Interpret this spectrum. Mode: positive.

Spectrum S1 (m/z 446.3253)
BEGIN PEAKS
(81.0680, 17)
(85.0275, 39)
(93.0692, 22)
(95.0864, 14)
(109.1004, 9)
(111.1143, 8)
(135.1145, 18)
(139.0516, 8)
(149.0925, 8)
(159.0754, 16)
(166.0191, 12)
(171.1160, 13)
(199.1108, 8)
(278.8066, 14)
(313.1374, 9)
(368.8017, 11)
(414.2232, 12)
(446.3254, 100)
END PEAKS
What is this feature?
Tentative composition C27H44NO4+. Retention 10.1 min.

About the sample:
Source: Homo sapiens
MS platform: 6545 Q-TOF LC/MS
Method: reversed-phase LC
Dose: 5 uL injection
Title: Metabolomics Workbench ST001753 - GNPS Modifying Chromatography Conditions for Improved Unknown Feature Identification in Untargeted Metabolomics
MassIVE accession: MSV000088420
